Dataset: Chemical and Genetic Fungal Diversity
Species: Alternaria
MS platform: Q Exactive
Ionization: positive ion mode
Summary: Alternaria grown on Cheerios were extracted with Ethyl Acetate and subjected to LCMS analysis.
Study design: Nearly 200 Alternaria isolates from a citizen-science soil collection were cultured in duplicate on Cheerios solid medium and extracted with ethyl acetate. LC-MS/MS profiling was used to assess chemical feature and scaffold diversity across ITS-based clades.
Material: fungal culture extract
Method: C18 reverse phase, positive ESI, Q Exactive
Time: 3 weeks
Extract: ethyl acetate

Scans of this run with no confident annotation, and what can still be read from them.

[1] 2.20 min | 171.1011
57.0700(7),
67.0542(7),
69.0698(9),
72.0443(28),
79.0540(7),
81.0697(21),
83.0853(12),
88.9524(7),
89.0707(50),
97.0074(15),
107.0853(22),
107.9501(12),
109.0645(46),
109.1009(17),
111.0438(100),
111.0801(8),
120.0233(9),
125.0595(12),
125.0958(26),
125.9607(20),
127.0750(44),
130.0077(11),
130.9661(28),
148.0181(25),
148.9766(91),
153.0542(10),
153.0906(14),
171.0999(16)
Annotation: Losses from the precursor: H2O to 153.0906, CH2O2 to 125.0958, C2H6O to 125.0595, CH2O2 + H2O to 107.0853. Likely formula C9H14O3 ([M+H]+, ion C9H15O3+).

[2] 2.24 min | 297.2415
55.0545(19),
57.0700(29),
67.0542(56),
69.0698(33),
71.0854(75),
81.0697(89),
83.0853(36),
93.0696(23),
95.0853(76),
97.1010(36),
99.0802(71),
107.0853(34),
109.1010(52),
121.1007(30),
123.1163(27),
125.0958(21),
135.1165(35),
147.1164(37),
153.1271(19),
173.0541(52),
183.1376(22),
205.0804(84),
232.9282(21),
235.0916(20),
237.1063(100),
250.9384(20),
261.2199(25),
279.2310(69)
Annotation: Losses from the precursor: H2O to 279.2310, 2 H2O to 261.2199. Low-mass fragments fit 95.0853 C7H11+, 81.0697 C6H9+, 71.0854 C5H11+.

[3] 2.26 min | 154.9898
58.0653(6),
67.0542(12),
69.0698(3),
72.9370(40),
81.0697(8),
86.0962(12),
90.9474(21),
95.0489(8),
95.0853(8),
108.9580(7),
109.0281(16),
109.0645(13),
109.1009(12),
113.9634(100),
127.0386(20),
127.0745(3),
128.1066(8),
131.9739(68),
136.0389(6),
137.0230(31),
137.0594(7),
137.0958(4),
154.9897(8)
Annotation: Likely iron adduct ion: FeC4H7N2O+.

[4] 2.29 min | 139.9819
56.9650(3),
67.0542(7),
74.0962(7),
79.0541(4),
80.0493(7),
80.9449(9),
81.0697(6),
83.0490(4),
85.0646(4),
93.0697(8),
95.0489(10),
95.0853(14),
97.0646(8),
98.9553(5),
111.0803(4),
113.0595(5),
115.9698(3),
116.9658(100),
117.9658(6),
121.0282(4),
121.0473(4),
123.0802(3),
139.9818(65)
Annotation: Not annotated.

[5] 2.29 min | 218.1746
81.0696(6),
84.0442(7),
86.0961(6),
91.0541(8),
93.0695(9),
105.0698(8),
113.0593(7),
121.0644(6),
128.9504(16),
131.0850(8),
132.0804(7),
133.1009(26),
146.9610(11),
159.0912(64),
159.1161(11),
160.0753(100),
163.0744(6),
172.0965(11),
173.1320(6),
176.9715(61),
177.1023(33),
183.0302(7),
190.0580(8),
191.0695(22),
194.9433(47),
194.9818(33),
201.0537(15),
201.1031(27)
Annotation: Ion formula probably C11H24NO3+. A better scan would help confirm this. Much of the strong signal is not assigned to this ion.

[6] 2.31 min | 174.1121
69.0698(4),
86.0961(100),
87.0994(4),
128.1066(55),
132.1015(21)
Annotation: Losses from the precursor: C2H2O to 132.1015, CH2O2 to 128.1066. [M+H]+ of C8H15NO3; a weak lead is N-acetyl-l-leucine, CC(=O)NC(CC(C)C)C(=O)O or something close to it.
Possible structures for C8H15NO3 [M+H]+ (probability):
  N-acetyl-l-leucine, CC(=O)NC(CC(C)C)C(=O)O 64%
  N-Acetyl-allo-isoleucine, CCC(C)C(NC(C)=O)C(=O)O 6%
  N-acetyl-d-norleucine, CCCCC(NC(C)=O)C(=O)O 6%
  something else 24%

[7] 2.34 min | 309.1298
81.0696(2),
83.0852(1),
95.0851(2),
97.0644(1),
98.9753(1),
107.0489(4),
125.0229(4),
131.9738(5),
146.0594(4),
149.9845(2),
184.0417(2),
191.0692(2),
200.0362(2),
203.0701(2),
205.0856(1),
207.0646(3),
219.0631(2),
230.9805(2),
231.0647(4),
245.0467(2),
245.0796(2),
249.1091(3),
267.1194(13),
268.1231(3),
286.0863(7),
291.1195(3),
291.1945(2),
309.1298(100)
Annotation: Losses from the precursor: H2O to 291.1195, C2H2O to 267.1194, C2H4O2 to 249.1091. Likely formula C14H22O6 ([M+Na]+, ion C14H22NaO6+).

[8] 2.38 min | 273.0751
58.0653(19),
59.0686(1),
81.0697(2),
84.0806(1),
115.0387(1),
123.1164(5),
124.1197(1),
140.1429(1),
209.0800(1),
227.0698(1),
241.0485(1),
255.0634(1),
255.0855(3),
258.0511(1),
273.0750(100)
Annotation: Ion formula probably C15H13O5+.
